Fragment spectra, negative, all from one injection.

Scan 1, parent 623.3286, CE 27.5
375.2752(100.0) (C20H39O6-)
376.2788(9.5)
357.2648(6.3) (C20H37O5-)
191.0564(5.7) (C7H11O6-)
Identity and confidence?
C29H51O14-; most likely C29H52O14 as [M-H]-. No structure assigned. Estimated probability 0.82.

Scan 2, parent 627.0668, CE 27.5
96.9602(100.0) (HO4S-)
241.0024(40.8) (C6H9O8S-)
541.0659(37.1) (C22H21O14S- loss of C3H2O3)
299.0562(25.0) (C16H11O6-)
284.0329(21.7) (C15H8O6-•)
283.0130(16.5) (C8H11O9S-)
583.0776(14.5) (C24H23O15S- loss of CO2)
627.0671(11.1) (C25H23O17S- (precursor))
191.0561(9.4) (C7H11O6-)
82.9542(7.7)
59.0138(7.3) (C2H3O2-)
79.9574(4.7)
152.9862(4.6) (C3H5O5S-)
103.0038(4.5) (C3H3O4-)
Best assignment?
Best ion formula, uncertain: C25H23O17S-. Estimated probability 0.61.

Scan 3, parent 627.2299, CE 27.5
195.0663(100.0) (C10H11O4-)
165.0558(73.8) (C9H9O3-)
59.0139(62.1) (C2H3O2-)
150.0325(52.0) (C8H6O3-•)
357.1346(43.1) (C20H21O6-)
209.0820(40.0) (C11H13O4-)
149.0245(24.2) (C8H5O3-)
405.1561(24.2) (C21H25O8-)
194.0585(12.1) (C10H10O4-•)
179.0351(10.4) (C9H7O4-)
161.0244(7.8) (C9H5O3-)
164.0478(7.2)
191.0560(6.6) (C7H11O6-)
122.0377(5.5)
180.0431(5.3)
342.1124(5.2)
358.1375(4.8)
196.0700(4.5)
176.0481(4.3)
96.9602(4.1)
What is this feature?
Tentatively Citrusin B, COc1cc(C(O)C(CO)Oc2c(OC)cc(C=CCO)cc2OC)ccc1OC1OC(CO)C(O)C(O)C1O or a related isomer (C27H36O13, [M+CH3COO]-). Class: Lignan glycosides. Estimated probability 0.52.
Ranked candidates for C27H36O13 [M+CH3COO]-: Citrusin B, COc1cc(C(O)C(CO)Oc2c(OC)cc(C=CCO)cc2OC)ccc1OC1OC(CO)C(O)C(O)C1O: 38%; something else: 62%

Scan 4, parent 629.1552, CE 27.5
96.9602(100.0) (HO4S-)
629.1547(44.7) (C27H33O15S- (precursor))
79.9574(8.3)
Which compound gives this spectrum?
C27H33O15S-; most likely C27H34O15S as [M-H]-. No structure assigned. Estimated probability 0.74.

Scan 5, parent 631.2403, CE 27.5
265.1234(100.0) (C18H17O2-)
263.1078(13.7) (C18H15O2-)
409.1659(8.5) (C24H25O6-)
266.1269(7.3)
469.1867(7.0) (C26H29O8- loss of C6H10O5)
264.1150(4.2)
Best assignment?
Best ion formula, uncertain: C32H39O13-. Estimated probability 0.74.

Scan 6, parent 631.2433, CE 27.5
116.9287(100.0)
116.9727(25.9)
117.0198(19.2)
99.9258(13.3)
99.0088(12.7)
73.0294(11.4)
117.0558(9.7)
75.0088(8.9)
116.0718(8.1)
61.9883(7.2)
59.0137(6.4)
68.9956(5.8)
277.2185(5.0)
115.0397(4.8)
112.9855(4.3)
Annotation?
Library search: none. No formula scored well. Low-mass fragments fit 117.0558 C5H9O3-, 117.0198 C4H5O4-, 116.0718 C5H10NO2-, 99.0088 C4H3O3-, 75.0088 C2H3O3-, 73.0294 C3H5O2-, 59.0137 C2H3O2-.

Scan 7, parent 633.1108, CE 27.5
96.9602(100.0)
299.0564(90.0) (C16H11O6-)
191.0563(86.6) (C7H11O6-)
284.0330(73.4) (C15H8O6-•)
173.0454(34.5) (C7H9O5-)
93.0347(27.0) (C6H5O-)
59.0138(18.0) (C2H3O2-)
171.1025(15.9) (C9H15O3-)
71.0139(14.8) (C3H3O2-)
161.0242(12.2) (C9H5O3-)
135.0451(11.5) (C8H7O2-)
85.0295(9.6) (C4H5O2-)
137.0247(8.7) (C7H5O3-)
79.9575(8.3)
88.9882(7.6) (C2HO4-)
87.0087(7.2) (C3H3O3-)
300.0595(7.2)
192.0602(7.1)
179.0351(6.5) (C9H7O4-)
151.0037(6.1)
167.0344(6.1) (C8H7O4-)
113.0246(5.6) (C5H5O3-)
101.0247(5.5) (C4H5O3-)
255.0296(5.5)
146.0373(4.7)
152.0114(4.7)
285.0384(4.7)
201.1124(4.5)
Which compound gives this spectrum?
Best ion formula, uncertain: C28H25O17-. Estimated probability 0.71.

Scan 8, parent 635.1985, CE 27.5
241.0872(100.0) (C15H13O3-)
226.0637(75.2) (C14H10O3-•)
242.0906(6.9)
96.9602(5.7)
59.0138(5.1) (C2H3O2-)
What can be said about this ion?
Best ion formula, uncertain: C30H35O15-. Estimated probability 0.76.

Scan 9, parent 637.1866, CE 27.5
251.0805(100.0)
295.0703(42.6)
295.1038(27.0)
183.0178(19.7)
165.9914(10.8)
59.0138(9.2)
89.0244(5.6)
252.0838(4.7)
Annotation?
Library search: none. No formula scored well. Low-mass fragments fit 89.0244 C3H5O3-, 59.0138 C2H3O2-.

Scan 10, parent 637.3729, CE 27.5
255.2331(100.0) (C16H31O2-)
171.1029(62.6) (C9H15O3-)
637.3726(49.9) (C31H58O11P- (precursor))
78.9591(22.4) (O3P-)
152.9961(17.8) (C3H6O5P-)
256.2365(7.2)
307.0955(4.2) (C12H20O7P-)
What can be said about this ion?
Best ion formula, uncertain: C31H58O11P-.

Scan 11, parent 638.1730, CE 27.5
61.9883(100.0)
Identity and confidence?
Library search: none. No formula scored well.

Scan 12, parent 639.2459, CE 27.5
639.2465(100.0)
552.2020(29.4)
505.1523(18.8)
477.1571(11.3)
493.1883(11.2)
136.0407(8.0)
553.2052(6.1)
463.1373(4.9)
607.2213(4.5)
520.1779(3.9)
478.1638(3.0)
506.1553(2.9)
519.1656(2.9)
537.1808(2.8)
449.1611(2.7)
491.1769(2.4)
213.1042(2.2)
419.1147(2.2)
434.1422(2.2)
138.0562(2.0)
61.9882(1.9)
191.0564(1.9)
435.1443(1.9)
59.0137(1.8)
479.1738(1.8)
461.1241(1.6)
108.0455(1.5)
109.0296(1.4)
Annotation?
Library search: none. No formula scored well. Neutral losses: CH4O to 607.2213, C6H10O4 to 493.1883. Low-mass fragments fit 138.0562 C7H8NO2-, 108.0455 C6H6NO-, 59.0137 C2H3O2-.

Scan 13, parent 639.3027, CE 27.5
167.0352(100.0) (C8H7O4-)
152.0117(49.7) (C7H4O4-•)
108.0218(25.8) (C6H4O2-•)
123.0454(10.5) (C7H7O2-)
61.9883(5.6)
327.2180(4.6) (C18H31O5-)
191.0562(4.5) (C7H11O6-)
What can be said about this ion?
Best ion formula, uncertain: C32H47O13-. Estimated probability 0.69.

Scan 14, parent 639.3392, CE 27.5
542.1429(100.0)
621.3286(69.8) (C33H49O11- loss of H2O)
171.1028(56.3) (C9H15O3-)
639.3387(44.8) (C33H51O12- (precursor))
403.2490(37.8) (C24H35O5-)
233.1548(26.0) (C15H21O2-)
249.1496(25.7) (C15H21O3-)
385.2388(22.3) (C24H33O4-)
59.0139(17.8) (C2H3O2-)
71.0139(15.3) (C3H3O2-)
477.1545(15.1)
543.1468(14.7)
379.0830(13.7)
209.1185(13.5) (C12H17O3-)
211.1342(13.2) (C12H19O3-)
61.9883(12.8)
622.3318(12.6)
101.0244(12.3) (C4H5O3-)
421.2624(12.3)
125.0974(11.6) (C8H13O-)
191.0558(10.5) (C7H11O6-)
351.0885(9.9) (C20H15O6-)
125.0247(9.3) (C6H5O3-)
289.0504(9.3)
151.0036(9.2)
83.0504(8.2) (C5H7O-)
215.1446(8.2) (C15H19O-)
113.0247(7.0) (C5H5O3-)
Annotation?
Best ion formula, uncertain: C33H51O12-. Estimated probability 0.63.

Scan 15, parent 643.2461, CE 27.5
59.0139(100.0) (C2H3O2-)
235.1189(21.6) (C10H19O6-)
101.0246(10.6) (C4H5O3-)
191.0564(10.4) (C7H11O6-)
277.1296(8.2) (C12H21O7-)
71.0139(7.9) (C3H3O2-)
209.1185(7.3) (C12H17O3-)
85.0296(6.3) (C4H5O2-)
96.9603(5.5)
201.1132(5.5) (C10H17O4-)
113.0246(5.3) (C5H5O3-)
161.0457(4.8) (C6H9O5-)
Best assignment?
Best ion formula, uncertain: C26H43O18-. Estimated probability 0.83.

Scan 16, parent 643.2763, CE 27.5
93.0347(100.0) (C6H5O-)
643.2758(67.1) (C34H43O12- (precursor))
173.0457(53.4) (C7H9O5-)
191.0563(35.4) (C7H11O6-)
135.0455(21.0) (C8H7O2-)
87.0088(17.3) (C3H3O3-)
67.0190(14.7) (C4H3O-)
111.0454(13.0) (C6H7O2-)
134.0377(10.2) (C8H6O2-•)
291.1969(6.6) (C18H27O3-)
407.2210(5.4)
60.9928(5.3) (CHO3-)
96.9601(4.7)
Best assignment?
Best ion formula, uncertain: C34H43O12-. Estimated probability 0.81.

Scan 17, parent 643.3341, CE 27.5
209.1184(100.0) (C12H17O3-)
197.1184(75.3) (C11H17O3-)
96.9602(22.0)
227.1290(14.5) (C12H19O4-)
191.0564(12.0) (C7H11O6-)
253.0930(9.1) (C9H17O8-)
210.1218(5.1)
83.0503(4.5) (C5H7O-)
169.1236(4.2) (C10H17O2-)
Identity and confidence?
C32H51O13-; most likely C32H52O13 as [M-H]-. No structure assigned. Estimated probability 0.71.

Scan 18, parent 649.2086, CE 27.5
411.1240(100.0) (C26H19O5-)
412.1268(9.9)
109.0295(9.5) (C6H5O2-)
121.0296(5.6) (C7H5O2-)
383.1291(5.3) (C25H19O4-)
119.0504(4.3) (C8H7O-)
145.0296(4.3) (C9H5O2-)
What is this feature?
Best ion formula, uncertain: C38H33O10-. Estimated probability 0.76.

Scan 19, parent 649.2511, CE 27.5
265.1235(100.0) (C18H17O2-)
427.1762(14.1) (C24H27O7-)
59.0139(12.8) (C2H3O2-)
266.1269(7.7)
263.1079(7.1) (C18H15O2-)
Identity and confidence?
Best ion formula, uncertain: C32H41O14-. Estimated probability 0.79.

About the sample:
Species named by the depositors: Juncus setchuensis
Acquired on: Q Exactive
Project: Reference metabolome of Juncus setchuensis, several tissues, redundant spectra removed
